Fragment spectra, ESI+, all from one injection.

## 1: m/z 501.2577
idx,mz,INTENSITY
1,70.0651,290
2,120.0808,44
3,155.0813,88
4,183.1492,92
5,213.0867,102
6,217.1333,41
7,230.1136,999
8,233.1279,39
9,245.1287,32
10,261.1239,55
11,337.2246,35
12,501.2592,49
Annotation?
Small ions: 70.0651 C4H8N+. Ranked ion formulas (unconfirmed): C27H37N2O7+, score 0.10. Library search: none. Retention time: 320 s.

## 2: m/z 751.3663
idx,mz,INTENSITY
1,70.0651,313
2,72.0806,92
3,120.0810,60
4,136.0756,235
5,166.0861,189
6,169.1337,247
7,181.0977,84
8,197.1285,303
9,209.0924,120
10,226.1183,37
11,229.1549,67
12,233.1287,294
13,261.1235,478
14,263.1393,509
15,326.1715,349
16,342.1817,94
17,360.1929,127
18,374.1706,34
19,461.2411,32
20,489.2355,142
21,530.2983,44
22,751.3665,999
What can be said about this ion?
[M+H]+ of C38H50N6O10; probably CC(C)C(NC(=O)C1CCCN1C(=O)C(N)Cc1ccc(O)cc1)C(=O)NC(CCC(=O)O)C(=O)N1CCCC1C(=O)NC(Cc1ccccc1)C(=O)O or a near isomer. Retention time: 316 s.
Candidates for C38H50N6O10 [M+H]+, with the chance of each: CC(C)C(NC(=O)C1CCCN1C(=O)C(N)Cc1ccc(O)cc1)C(=O)NC(CCC(=O)O)C(=O)N1CCCC1C(=O)NC(Cc1ccccc1)C(=O)O (0.71); CC(C)C(NC(=O)C(N)Cc1ccc(O)cc1)C(=O)N1CCCC1C(=O)NC(CCC(=O)O)C(=O)N1CCCC1C(=O)NC(Cc1ccccc1)C(=O)O (0.04); other (0.25)
Peak assignments: 751.3665 = C38H51N6O10+ precursor; 374.1706 = C19H24N3O5+; 342.1817 = C19H24N3O3+; 326.1715 = C15H24N3O5+; 263.1393 = C14H19N2O3+; 261.1235 = C14H17N2O3+; 233.1287 = C13H17N2O2+; 229.1549 = C11H21N2O3+; 226.1183 = C10H16N3O3+; 209.0924 = C10H13N2O3+; 197.1285 = C10H17N2O2+; 181.0977 = C9H13N2O2+; 169.1337 = C9H17N2O+; 166.0861 = C9H12NO2+; 136.0756 = C8H10NO+; 120.0810 = C8H10N+; 72.0806 = C4H10N+; 70.0651 = C4H8N+

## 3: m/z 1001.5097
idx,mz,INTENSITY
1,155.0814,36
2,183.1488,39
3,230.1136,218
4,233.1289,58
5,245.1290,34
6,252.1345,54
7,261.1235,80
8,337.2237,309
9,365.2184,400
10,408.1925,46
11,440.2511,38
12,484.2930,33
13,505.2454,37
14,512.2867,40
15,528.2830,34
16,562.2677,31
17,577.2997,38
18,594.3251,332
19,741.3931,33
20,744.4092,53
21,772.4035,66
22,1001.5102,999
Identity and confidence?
[M+H]+ of C50H68N10O12; a weak lead is CCC(C)C(NC(=O)C1CCCN1C(=O)CNC(=O)C1CCCN1C(=O)C(Cc1ccccc1)NC(=O)C1CCCN1C(=O)C(N)Cc1ccc(O)cc1)C(=O)N1CCCC1C(=O)NC(CC(N)=O)C(=O)O or something close to it. Retention time: 322 s.
Candidates for C50H68N10O12 [M+H]+, with the chance of each: CCC(C)C(NC(=O)C1CCCN1C(=O)CNC(=O)C1CCCN1C(=O)C(Cc1ccccc1)NC(=O)C1CCCN1C(=O)C(N)Cc1ccc(O)cc1)C(=O)N1CCCC1C(=O)NC(CC(N)=O)C(=O)O (0.38); other (0.62)
Peak assignments: 1001.5102 = C50H69N10O12+ precursor; 261.1235 = C14H17N2O3+; 252.1345 = C12H18N3O3+; 245.1290 = C14H17N2O2+; 233.1289 = C13H17N2O2+; 183.1488 = C10H19N2O+; 155.0814 = C7H11N2O2+

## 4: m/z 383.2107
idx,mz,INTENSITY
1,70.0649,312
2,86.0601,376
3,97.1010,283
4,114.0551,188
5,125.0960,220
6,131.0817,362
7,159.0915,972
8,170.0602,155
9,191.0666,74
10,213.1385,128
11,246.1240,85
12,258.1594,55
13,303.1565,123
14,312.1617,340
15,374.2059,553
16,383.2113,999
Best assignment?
Small ions: 159.0915 C10H11N2+, 114.0551 C5H8NO2+, 97.1010 C7H13+, 86.0601 C4H8NO+, 70.0649 C4H8N+. Formula: undetermined. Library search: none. Retention time: 316 s.

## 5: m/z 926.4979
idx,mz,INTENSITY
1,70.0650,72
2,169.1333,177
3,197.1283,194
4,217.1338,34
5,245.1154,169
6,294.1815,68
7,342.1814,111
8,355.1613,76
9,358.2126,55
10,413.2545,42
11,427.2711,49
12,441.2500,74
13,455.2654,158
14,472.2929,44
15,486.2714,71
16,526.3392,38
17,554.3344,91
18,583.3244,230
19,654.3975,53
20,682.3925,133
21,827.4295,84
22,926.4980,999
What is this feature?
Tentative composition C45H68N9O12+. Retention time: 320 s.
Candidates for C45H67N9O12 [M+H]+, with the chance of each: CCC(C)C(NC(=O)C(Cc1ccccc1)NC(=O)C1CCCN1C(=O)C1CCCN1C(=O)C(N)C(C)C)C(=O)NC(CCC(N)=O)C(=O)N1CCCC1C(=O)NC(CCC(=O)O)C(=O)O (0.11); CC(C)CC(NC(=O)C(Cc1ccccc1)NC(=O)C1CCCN1C(=O)C1CCCN1C(=O)C(N)C(C)C)C(=O)NC(CCC(N)=O)C(=O)N1CCCC1C(=O)NC(CCC(=O)O)C(=O)O (in silico) (0.03); other (0.86)
Peak assignments: 926.4980 = C45H68N9O12+ precursor; 827.4295 = C40H59N8O11+ (C5H9NO lost); 358.2126 = C20H28N3O3+; 342.1814 = C19H24N3O3+; 294.1815 = C15H24N3O3+; 217.1338 = C13H17N2O+; 197.1283 = C10H17N2O2+; 169.1333 = C9H17N2O+; 70.0650 = C4H8N+

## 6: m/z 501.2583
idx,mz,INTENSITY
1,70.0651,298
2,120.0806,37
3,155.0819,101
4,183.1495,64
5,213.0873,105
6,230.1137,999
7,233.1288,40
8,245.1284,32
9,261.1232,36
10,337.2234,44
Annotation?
Small ions: 70.0651 C4H8N+. Ranked ion formulas (unconfirmed): C27H37N2O7+, score 0.25. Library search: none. Retention time: 322 s.

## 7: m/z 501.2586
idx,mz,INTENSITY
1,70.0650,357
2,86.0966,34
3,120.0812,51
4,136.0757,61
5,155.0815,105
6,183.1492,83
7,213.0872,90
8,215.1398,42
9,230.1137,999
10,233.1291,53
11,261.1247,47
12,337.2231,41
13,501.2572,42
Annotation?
Small ions: 120.0812 C8H10N+, 70.0650 C4H8N+. Ranked ion formulas (unconfirmed): C27H37N2O7+, score 0.24. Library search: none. Retention time: 323 s.

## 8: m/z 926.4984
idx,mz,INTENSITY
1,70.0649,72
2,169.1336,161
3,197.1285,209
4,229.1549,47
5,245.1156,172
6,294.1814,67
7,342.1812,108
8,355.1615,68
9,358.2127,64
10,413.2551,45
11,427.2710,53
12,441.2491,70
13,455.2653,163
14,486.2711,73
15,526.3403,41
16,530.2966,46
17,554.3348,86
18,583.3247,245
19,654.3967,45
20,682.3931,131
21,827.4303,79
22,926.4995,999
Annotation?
Tentative composition C45H68N9O12+. Retention time: 321 s.
Candidates for C45H67N9O12 [M+H]+, with the chance of each: CCC(C)C(NC(=O)C(Cc1ccccc1)NC(=O)C1CCCN1C(=O)C1CCCN1C(=O)C(N)C(C)C)C(=O)NC(CCC(N)=O)C(=O)N1CCCC1C(=O)NC(CCC(=O)O)C(=O)O (0.11); CC(C)CC(NC(=O)C(Cc1ccccc1)NC(=O)C1CCCN1C(=O)C1CCCN1C(=O)C(N)C(C)C)C(=O)NC(CCC(N)=O)C(=O)N1CCCC1C(=O)NC(CCC(=O)O)C(=O)O (in silico) (0.03); other (0.86)
Peak assignments: 926.4995 = C45H68N9O12+ precursor; 827.4303 = C40H59N8O11+ (C5H9NO lost); 342.1812 = C19H24N3O3+; 294.1814 = C15H24N3O3+; 229.1549 = C11H21N2O3+; 197.1285 = C10H17N2O2+; 169.1336 = C9H17N2O+; 70.0649 = C4H8N+

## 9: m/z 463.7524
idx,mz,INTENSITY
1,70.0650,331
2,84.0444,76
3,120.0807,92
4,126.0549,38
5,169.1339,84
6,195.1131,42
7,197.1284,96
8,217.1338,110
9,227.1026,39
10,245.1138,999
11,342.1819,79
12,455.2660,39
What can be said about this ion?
Small ions: 169.1339 C9H17N2O+, 120.0807 C8H10N+, 84.0444 C4H6NO+, 70.0650 C4H8N+. Formula: undetermined. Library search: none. Retention time: 316 s.

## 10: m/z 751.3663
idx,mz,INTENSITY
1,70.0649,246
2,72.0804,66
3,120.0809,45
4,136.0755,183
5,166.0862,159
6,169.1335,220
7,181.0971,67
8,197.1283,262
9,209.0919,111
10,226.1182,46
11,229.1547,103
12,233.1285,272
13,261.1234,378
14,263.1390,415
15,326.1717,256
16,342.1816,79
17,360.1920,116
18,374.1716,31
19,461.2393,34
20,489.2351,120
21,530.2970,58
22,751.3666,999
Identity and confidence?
[M+H]+ of C38H50N6O10; probably CC(C)C(NC(=O)C1CCCN1C(=O)C(N)Cc1ccc(O)cc1)C(=O)NC(CCC(=O)O)C(=O)N1CCCC1C(=O)NC(Cc1ccccc1)C(=O)O or a near isomer. Retention time: 315 s.
Candidates for C38H50N6O10 [M+H]+, with the chance of each: CC(C)C(NC(=O)C1CCCN1C(=O)C(N)Cc1ccc(O)cc1)C(=O)NC(CCC(=O)O)C(=O)N1CCCC1C(=O)NC(Cc1ccccc1)C(=O)O (0.71); CC(C)C(NC(=O)C(N)Cc1ccc(O)cc1)C(=O)N1CCCC1C(=O)NC(CCC(=O)O)C(=O)N1CCCC1C(=O)NC(Cc1ccccc1)C(=O)O (0.04); other (0.25)
Peak assignments: 751.3666 = C38H51N6O10+ precursor; 374.1716 = C19H24N3O5+; 360.1920 = C19H26N3O4+; 342.1816 = C19H24N3O3+; 326.1717 = C15H24N3O5+; 263.1390 = C14H19N2O3+; 261.1234 = C14H17N2O3+; 233.1285 = C13H17N2O2+; 229.1547 = C11H21N2O3+; 226.1182 = C10H16N3O3+; 209.0919 = C10H13N2O3+; 197.1283 = C10H17N2O2+; 181.0971 = C9H13N2O2+; 169.1335 = C9H17N2O+; 166.0862 = C9H12NO2+; 136.0755 = C8H10NO+; 120.0809 = C8H10N+; 72.0804 = C4H10N+; 70.0649 = C4H8N+

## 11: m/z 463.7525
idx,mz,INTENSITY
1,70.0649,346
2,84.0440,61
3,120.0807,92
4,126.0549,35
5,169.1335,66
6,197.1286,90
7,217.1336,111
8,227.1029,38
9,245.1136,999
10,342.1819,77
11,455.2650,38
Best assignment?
Small ions: 120.0807 C8H10N+, 84.0440 C4H6NO+, 70.0649 C4H8N+. Formula: undetermined. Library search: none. Retention time: 314 s.

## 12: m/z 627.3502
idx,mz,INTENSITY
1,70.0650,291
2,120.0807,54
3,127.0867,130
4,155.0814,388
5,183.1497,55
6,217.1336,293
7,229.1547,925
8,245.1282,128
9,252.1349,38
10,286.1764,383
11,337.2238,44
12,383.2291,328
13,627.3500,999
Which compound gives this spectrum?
[M+H]+ of C32H46N6O7; probably Isoleucine, L-prolyl-phenylalanyl-prolylglycyl-prolyl-, CCC(C)C(NC(=O)C1CCCN1C(=O)CNC(=O)C1CCCN1C(=O)C(Cc1ccccc1)NC(=O)C1CCCN1)C(=O)O or a near isomer. Retention time: 323 s.
Candidates for C32H46N6O7 [M+H]+, with the chance of each: Isoleucine, L-prolyl-phenylalanyl-prolylglycyl-prolyl-, CCC(C)C(NC(=O)C1CCCN1C(=O)CNC(=O)C1CCCN1C(=O)C(Cc1ccccc1)NC(=O)C1CCCN1)C(=O)O (0.71); CC(C)CC(NC(=O)C1CCCN1C(=O)CNC(=O)C1CCCN1C(=O)C(Cc1ccccc1)NC(=O)C1CCCN1)C(=O)O (in silico) (0.03); other (0.26)
Peak assignments: 627.3500 = C32H47N6O7+ precursor; 383.2291 = C18H31N4O5+; 286.1764 = C13H24N3O4+; 252.1349 = C12H18N3O3+; 245.1282 = C14H17N2O2+; 229.1547 = C11H21N2O3+; 217.1336 = C13H17N2O+; 183.1497 = C10H19N2O+; 155.0814 = C7H11N2O2+; 127.0867 = C6H11N2O+; 120.0807 = C8H10N+; 70.0650 = C4H8N+

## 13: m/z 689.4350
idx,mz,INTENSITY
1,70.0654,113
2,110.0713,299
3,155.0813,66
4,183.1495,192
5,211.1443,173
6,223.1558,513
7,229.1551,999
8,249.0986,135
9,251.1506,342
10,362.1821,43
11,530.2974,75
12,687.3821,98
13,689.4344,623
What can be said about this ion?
[M+H]+ of C34H56N8O7; a weak lead is CC(C)CC(NC(=O)C1CCCN1C(=O)C(CC(C)C)NC(=O)C1CCCN1C(=O)C(CC(C)C)NC(=O)C(N)Cc1cnc[nH]1)C(=O)O or something close to it. Retention time: 321 s.
Candidates for C34H56N8O7 [M+H]+, with the chance of each: CC(C)CC(NC(=O)C1CCCN1C(=O)C(CC(C)C)NC(=O)C1CCCN1C(=O)C(CC(C)C)NC(=O)C(N)Cc1cnc[nH]1)C(=O)O (0.31); CC(C)CC(N)C(=O)NC(Cc1cnc[nH]1)C(=O)NC(CC(C)C)C(=O)N1CCCC1C(=O)NC(CC(C)C)C(=O)N1CCCC1C(=O)O (0.04); other (0.65)
Peak assignments: 689.4344 = C34H57N8O7+ precursor; 362.1821 = C17H24N5O4+; 251.1506 = C12H19N4O2+; 249.0986 = C11H13N4O3+; 229.1551 = C11H21N2O3+; 223.1558 = C11H19N4O+; 211.1443 = C11H19N2O2+; 183.1495 = C10H19N2O+; 155.0813 = C7H11N2O2+; 110.0713 = C5H8N3+; 70.0654 = C4H8N+

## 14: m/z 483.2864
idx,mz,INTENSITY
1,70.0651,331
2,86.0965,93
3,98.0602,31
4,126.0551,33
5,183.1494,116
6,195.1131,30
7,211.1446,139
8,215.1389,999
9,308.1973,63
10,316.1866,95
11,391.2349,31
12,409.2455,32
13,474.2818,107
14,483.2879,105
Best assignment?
Small ions: 86.0965 C5H12N+, 70.0651 C4H8N+. Formula: undetermined. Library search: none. Retention time: 313 s.

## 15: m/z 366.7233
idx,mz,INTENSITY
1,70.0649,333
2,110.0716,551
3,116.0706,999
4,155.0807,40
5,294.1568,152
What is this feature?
Small ions: 116.0706 C5H10NO2+, 70.0649 C4H8N+. Formula: undetermined. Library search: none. Retention time: 313 s.

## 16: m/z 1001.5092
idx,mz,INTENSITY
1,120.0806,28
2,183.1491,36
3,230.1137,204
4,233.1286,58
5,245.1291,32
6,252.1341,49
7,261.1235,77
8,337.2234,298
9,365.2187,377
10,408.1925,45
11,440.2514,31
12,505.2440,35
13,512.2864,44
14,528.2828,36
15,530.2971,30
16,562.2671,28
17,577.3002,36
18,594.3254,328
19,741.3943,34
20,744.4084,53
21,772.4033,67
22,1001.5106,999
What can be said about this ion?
[M+H]+ of C50H68N10O12; a weak lead is CCC(C)C(NC(=O)C1CCCN1C(=O)CNC(=O)C1CCCN1C(=O)C(Cc1ccccc1)NC(=O)C1CCCN1C(=O)C(N)Cc1ccc(O)cc1)C(=O)N1CCCC1C(=O)NC(CC(N)=O)C(=O)O or something close to it. Retention time: 321 s.
Candidates for C50H68N10O12 [M+H]+, with the chance of each: CCC(C)C(NC(=O)C1CCCN1C(=O)CNC(=O)C1CCCN1C(=O)C(Cc1ccccc1)NC(=O)C1CCCN1C(=O)C(N)Cc1ccc(O)cc1)C(=O)N1CCCC1C(=O)NC(CC(N)=O)C(=O)O (0.38); other (0.62)
Peak assignments: 1001.5106 = C50H69N10O12+ precursor; 261.1235 = C14H17N2O3+; 252.1341 = C12H18N3O3+; 245.1291 = C14H17N2O2+; 233.1286 = C13H17N2O2+; 183.1491 = C10H19N2O+; 120.0806 = C8H10N+

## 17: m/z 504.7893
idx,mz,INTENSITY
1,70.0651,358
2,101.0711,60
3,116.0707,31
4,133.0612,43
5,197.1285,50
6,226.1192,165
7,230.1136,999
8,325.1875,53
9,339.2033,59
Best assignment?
Small ions: 101.0711 C4H9N2O+, 70.0651 C4H8N+. Formula: undetermined. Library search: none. Retention time: 319 s.

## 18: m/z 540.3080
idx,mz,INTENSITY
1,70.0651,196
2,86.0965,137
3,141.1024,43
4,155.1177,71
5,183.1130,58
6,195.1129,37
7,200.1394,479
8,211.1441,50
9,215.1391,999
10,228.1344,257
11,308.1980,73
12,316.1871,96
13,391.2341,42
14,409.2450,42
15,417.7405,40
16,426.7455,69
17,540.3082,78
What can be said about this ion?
Small ions: 86.0965 C5H12N+, 70.0651 C4H8N+. Formula: undetermined. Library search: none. Retention time: 312 s.

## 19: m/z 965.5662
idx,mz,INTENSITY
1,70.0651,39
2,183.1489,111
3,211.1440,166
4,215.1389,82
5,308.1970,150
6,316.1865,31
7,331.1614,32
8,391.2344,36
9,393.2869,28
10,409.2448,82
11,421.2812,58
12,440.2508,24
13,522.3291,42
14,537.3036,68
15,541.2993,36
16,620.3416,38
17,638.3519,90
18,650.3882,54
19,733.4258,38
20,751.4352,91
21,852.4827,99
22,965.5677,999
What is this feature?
[M+H]+ of C45H76N10O13; a weak lead is CCC(C)C(N)C(=O)N1CCCC1C(=O)N1CCCC1C(=O)NC(CC(C)C)C(=O)NC(C(=O)NC(CCC(N)=O)C(=O)NC(C(=O)N1CCCC1C(=O)NC(C(=O)O)C(C)C)C(C)O)C(C)O or something close to it. Retention time: 312 s.
Candidates for C45H76N10O13 [M+H]+, with the chance of each: CCC(C)C(N)C(=O)N1CCCC1C(=O)N1CCCC1C(=O)NC(CC(C)C)C(=O)NC(C(=O)NC(CCC(N)=O)C(=O)NC(C(=O)N1CCCC1C(=O)NC(C(=O)O)C(C)C)C(C)O)C(C)O (0.51); other (0.49)
Peak assignments: 965.5677 = C45H77N10O13+ precursor; 308.1970 = C16H26N3O3+; 215.1389 = C10H19N2O3+; 211.1440 = C11H19N2O2+; 183.1489 = C10H19N2O+; 70.0651 = C4H8N+

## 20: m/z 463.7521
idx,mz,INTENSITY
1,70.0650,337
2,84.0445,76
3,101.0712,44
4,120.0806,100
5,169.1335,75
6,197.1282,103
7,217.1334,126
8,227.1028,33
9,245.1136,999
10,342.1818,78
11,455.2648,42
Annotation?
Small ions: 120.0806 C8H10N+, 84.0445 C4H6NO+, 70.0650 C4H8N+. Formula: undetermined. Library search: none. Retention time: 315 s.

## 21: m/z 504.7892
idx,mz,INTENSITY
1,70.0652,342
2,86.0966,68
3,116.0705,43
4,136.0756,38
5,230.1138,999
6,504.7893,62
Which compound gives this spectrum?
Small ions: 86.0966 C5H12N+, 70.0652 C4H8N+. Formula: undetermined. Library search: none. Retention time: 321 s.

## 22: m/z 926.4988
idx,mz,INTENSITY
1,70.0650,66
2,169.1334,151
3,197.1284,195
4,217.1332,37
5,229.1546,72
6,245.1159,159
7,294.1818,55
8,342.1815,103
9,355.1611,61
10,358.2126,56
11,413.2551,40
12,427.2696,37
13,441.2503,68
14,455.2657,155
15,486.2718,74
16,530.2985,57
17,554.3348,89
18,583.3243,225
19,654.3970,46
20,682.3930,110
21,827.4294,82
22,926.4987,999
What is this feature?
Tentative composition C45H68N9O12+. Retention time: 322 s.
Candidates for C45H67N9O12 [M+H]+, with the chance of each: CCC(C)C(NC(=O)C(Cc1ccccc1)NC(=O)C1CCCN1C(=O)C1CCCN1C(=O)C(N)C(C)C)C(=O)NC(CCC(N)=O)C(=O)N1CCCC1C(=O)NC(CCC(=O)O)C(=O)O (0.11); CC(C)CC(NC(=O)C(Cc1ccccc1)NC(=O)C1CCCN1C(=O)C1CCCN1C(=O)C(N)C(C)C)C(=O)NC(CCC(N)=O)C(=O)N1CCCC1C(=O)NC(CCC(=O)O)C(=O)O (in silico) (0.03); other (0.86)
Peak assignments: 926.4987 = C45H68N9O12+ precursor; 827.4294 = C40H59N8O11+ (C5H9NO lost); 358.2126 = C20H28N3O3+; 294.1818 = C15H24N3O3+; 245.1159 = C15H17O3+; 229.1546 = C11H21N2O3+; 217.1332 = C13H17N2O+; 197.1284 = C10H17N2O2+; 169.1334 = C9H17N2O+; 70.0650 = C4H8N+

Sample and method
Organism: Burkholderia ambifaria
MS platform: impact II
Strain: HI4274
Medium: LB
Extract: solid-phase extraction
Treatment: untreated control
Time: 24 h
Study: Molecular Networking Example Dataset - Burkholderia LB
